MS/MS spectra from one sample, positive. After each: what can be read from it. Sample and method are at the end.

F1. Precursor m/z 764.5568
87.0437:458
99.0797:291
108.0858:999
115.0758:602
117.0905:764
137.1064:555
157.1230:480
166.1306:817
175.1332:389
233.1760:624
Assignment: By mass alone: 157.1230 C9H17O2+, 115.0758 C6H11O2+, 87.0437 C4H7O2+. No confident formula. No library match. Observed at 8.4 min.

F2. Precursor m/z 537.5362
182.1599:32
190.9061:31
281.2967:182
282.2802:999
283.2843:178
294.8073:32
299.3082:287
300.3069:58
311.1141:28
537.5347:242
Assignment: Tentatively N-[2-(hexadecanoylamino)ethyl]hexadecanamide, CCCCCCCCCCCCCCCC(=O)NCCNC(=O)CCCCCCCCCCCCCCC or a related isomer (C34H68N2O2, [M+H]+). Likely class: Fatty Acyls. A better scan would help confirm this. (p = 0.63). Observed at 8.4 min.
Structure candidates for C34H68N2O2 [M+H]+, most likely first: 0.63 N-[2-(hexadecanoylamino)ethyl]hexadecanamide, CCCCCCCCCCCCCCCC(=O)NCCNC(=O)CCCCCCCCCCCCCCC | 0.37 other

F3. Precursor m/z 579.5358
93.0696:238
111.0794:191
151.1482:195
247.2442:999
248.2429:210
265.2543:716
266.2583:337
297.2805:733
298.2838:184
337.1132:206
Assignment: Best ion formula, uncertain: C37H71O4+. Observed at 8.4 min.

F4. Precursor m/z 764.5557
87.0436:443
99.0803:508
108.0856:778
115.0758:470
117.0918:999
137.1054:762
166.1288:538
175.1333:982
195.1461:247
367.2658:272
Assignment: By mass alone: 117.0918 C6H13O2+, 115.0758 C6H11O2+, 99.0803 C6H11O+, 87.0436 C4H7O2+. No confident formula. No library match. Observed at 8.4 min.

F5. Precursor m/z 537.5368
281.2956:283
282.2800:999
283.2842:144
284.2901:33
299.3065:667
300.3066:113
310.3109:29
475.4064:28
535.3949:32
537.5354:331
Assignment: Tentatively N-[2-(hexadecanoylamino)ethyl]hexadecanamide, CCCCCCCCCCCCCCCC(=O)NCCNC(=O)CCCCCCCCCCCCCCC or a related isomer (C34H68N2O2, [M+H]+). Likely class: Fatty Acyls. (p = 0.66). Observed at 8.5 min.
Structure candidates for C34H68N2O2 [M+H]+, most likely first: 0.66 N-[2-(hexadecanoylamino)ethyl]hexadecanamide, CCCCCCCCCCCCCCCC(=O)NCCNC(=O)CCCCCCCCCCCCCCC | 0.34 other

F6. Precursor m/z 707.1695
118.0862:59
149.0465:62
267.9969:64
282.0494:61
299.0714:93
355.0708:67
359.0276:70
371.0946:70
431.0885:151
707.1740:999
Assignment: By mass alone: 118.0862 C5H12NO2+. No confident formula. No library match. Observed at 8.5 min.

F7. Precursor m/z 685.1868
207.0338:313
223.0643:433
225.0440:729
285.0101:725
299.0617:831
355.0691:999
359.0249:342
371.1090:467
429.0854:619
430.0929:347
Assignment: Reads as siloxane background ion. A better scan would help confirm this. (p = 0.93). Observed at 8.5 min.

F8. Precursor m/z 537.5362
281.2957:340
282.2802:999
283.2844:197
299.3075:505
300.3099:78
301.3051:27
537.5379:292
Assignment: Tentatively N-[2-(hexadecanoylamino)ethyl]hexadecanamide, CCCCCCCCCCCCCCCC(=O)NCCNC(=O)CCCCCCCCCCCCCCC or a related isomer (C34H68N2O2, [M+H]+). Likely class: Fatty Acyls. (p = 0.67). Observed at 8.5 min.
Structure candidates for C34H68N2O2 [M+H]+, most likely first: 0.67 N-[2-(hexadecanoylamino)ethyl]hexadecanamide, CCCCCCCCCCCCCCCC(=O)NCCNC(=O)CCCCCCCCCCCCCCC | 0.33 other

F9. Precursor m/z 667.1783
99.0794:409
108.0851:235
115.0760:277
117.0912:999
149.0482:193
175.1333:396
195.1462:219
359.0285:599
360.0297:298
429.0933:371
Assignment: Reads as siloxane background ion. A better scan would help confirm this. (p = 0.93). Observed at 8.5 min.

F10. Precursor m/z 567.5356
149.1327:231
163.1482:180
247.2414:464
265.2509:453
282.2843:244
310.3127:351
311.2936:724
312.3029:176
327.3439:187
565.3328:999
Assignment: Best ion formula, uncertain: C36H71O4+. A better scan would help confirm this. Observed at 8.5 min.

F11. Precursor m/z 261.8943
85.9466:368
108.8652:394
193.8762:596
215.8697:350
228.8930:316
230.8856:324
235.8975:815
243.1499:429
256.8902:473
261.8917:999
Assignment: Reads as inorganic or metal-containing ion. (p = 0.65). Observed at 8.5 min.

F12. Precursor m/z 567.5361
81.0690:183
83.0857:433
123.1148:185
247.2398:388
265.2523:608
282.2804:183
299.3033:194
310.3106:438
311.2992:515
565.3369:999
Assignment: Best ion formula, uncertain: C36H71O4+. Much of the strong signal is not assigned to this ion. Observed at 8.5 min.

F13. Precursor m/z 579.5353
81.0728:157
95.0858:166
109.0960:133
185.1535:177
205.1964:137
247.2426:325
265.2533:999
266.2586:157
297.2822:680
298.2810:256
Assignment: Best ion formula, uncertain: C37H71O4+. Observed at 8.6 min.

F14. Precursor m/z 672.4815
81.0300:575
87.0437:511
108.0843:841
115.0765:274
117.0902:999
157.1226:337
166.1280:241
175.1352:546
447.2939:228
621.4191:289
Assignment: By mass alone: 157.1226 C9H17O2+, 87.0437 C4H7O2+. No confident formula. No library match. Observed at 8.6 min.

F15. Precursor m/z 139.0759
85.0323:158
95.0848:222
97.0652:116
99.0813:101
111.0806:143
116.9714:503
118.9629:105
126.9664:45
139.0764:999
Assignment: Neutral losses: CO to 111.0806, C2H2O to 97.0652, CO2 to 95.0848. Best ion formula, uncertain: C8H11O2+. A better scan would help confirm this. Observed at 8.6 min.

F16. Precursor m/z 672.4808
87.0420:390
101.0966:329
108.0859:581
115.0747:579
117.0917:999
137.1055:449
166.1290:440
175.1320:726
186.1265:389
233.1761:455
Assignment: By mass alone: 117.0917 C6H13O2+, 101.0966 C6H13O+. No confident formula. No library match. Observed at 8.6 min.

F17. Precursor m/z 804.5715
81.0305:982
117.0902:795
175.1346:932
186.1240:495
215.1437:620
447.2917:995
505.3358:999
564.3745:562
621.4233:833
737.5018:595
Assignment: No confident formula. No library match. Observed at 8.6 min.

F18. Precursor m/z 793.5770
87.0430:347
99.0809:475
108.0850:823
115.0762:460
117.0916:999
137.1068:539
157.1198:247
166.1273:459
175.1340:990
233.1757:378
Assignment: By mass alone: 117.0916 C6H13O2+, 115.0762 C6H11O2+, 99.0809 C6H11O+. No confident formula. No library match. Observed at 8.6 min.

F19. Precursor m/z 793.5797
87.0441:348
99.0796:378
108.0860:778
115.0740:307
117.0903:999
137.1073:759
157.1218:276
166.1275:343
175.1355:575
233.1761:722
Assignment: By mass alone: 137.1073 C8H13N2+, 87.0441 C4H7O2+. No confident formula. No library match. Observed at 8.7 min.

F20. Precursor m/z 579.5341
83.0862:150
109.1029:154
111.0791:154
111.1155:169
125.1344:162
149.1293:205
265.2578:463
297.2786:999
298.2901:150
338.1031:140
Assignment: Best ion formula, uncertain: C37H71O4+. Much of the strong signal is not assigned to this ion. Observed at 8.7 min.

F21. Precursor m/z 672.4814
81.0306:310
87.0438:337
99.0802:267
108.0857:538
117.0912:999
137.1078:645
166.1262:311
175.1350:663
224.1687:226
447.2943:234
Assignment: By mass alone: 137.1078 C8H13N2+, 117.0912 C6H13O2+, 87.0438 C4H7O2+. No confident formula. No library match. Observed at 8.7 min.

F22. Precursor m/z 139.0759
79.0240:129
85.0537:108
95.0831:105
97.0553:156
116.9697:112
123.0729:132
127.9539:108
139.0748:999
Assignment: Best ion formula, uncertain: C8H11O2+. A better scan would help confirm this. Observed at 8.7 min.

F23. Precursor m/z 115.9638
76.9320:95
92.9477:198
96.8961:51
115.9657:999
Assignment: Reads as inorganic or metal-containing ion. A better scan would help confirm this. (p = 0.78). Observed at 8.7 min.

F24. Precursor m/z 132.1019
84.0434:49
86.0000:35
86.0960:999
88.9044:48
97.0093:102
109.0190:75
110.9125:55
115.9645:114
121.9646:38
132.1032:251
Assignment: Neutral losses: CH2O2 to 86.0960. Tentatively Leucine, CC(C)CC(N)C(=O)O or a related isomer (C6H13NO2, [M+H]+). Likely class: Carboxylic acids and derivatives. (p = 0.51). Observed at 8.7 min.
Structure candidates for C6H13NO2 [M+H]+, most likely first: 0.51 Leucine, CC(C)CC(N)C(=O)O | 0.07 Isoleucine, CCC(C)C(N)C(=O)O | 0.42 other

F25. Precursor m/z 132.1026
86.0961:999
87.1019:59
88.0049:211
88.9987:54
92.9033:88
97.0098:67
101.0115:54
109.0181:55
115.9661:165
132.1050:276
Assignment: Neutral losses: CH2O2 to 86.0961. Tentatively Leucine, CC(C)CC(N)C(=O)O or a related isomer (C6H13NO2, [M+H]+). Likely class: Carboxylic acids and derivatives. (p = 0.51). Observed at 8.7 min.
Structure candidates for C6H13NO2 [M+H]+, most likely first: 0.51 Leucine, CC(C)CC(N)C(=O)O | 0.07 Isoleucine, CCC(C)C(N)C(=O)O | 0.42 other

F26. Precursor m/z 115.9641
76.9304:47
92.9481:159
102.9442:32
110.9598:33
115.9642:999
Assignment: Reads as inorganic or metal-containing ion. (p = 0.80). Observed at 8.7 min.

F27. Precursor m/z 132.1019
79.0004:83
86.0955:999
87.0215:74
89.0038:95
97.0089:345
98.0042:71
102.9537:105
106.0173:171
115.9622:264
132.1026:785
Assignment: Neutral losses: CH2O2 to 86.0955. The ion is C6H14NO2+. A better scan would help confirm this. Observed at 8.7 min.

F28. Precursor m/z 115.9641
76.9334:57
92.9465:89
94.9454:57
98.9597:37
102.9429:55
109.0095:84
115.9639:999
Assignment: Reads as inorganic or metal-containing ion. (p = 0.80). Observed at 8.7 min.

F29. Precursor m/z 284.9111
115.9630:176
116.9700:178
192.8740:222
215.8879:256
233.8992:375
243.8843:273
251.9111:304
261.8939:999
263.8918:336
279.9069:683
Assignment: Reads as inorganic or metal-containing ion. (p = 0.65). Observed at 8.8 min.

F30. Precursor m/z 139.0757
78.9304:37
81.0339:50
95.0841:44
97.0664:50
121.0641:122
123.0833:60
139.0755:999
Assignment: Neutral losses: H2O to 121.0641. Likely formula C8H10O2 ([M+H]+, ion C8H11O2+). Observed at 8.8 min.

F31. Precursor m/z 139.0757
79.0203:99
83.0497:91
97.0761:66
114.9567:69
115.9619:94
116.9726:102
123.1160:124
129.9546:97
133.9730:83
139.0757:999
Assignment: Likely formula C8H10O2 ([M+H]+, ion C8H11O2+). Observed at 8.8 min.

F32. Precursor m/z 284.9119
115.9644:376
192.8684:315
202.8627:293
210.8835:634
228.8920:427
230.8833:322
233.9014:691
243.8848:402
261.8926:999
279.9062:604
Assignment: Reads as inorganic or metal-containing ion. (p = 0.65). Observed at 8.8 min.

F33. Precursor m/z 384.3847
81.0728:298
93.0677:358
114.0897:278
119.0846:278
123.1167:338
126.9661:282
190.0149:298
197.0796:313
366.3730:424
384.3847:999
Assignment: Neutral losses: H2O to 366.3730. The ion is C24H50NO2+. Much of the strong signal is not assigned to this ion. Observed at 8.8 min.

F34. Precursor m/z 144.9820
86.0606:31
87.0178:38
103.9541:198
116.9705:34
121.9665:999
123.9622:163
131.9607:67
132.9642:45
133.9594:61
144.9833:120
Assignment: Reads as inorganic or metal-containing ion. (p = 0.80). Observed at 8.8 min.

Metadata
Species: Homo sapiens
Acquired on: maXis
Extract: 90% ethanol
Clinical group: rotavirus vaccine responder
Treatment: antibiotic use: <1 week
Material: stool
Cesarean delivery: Yes
Project: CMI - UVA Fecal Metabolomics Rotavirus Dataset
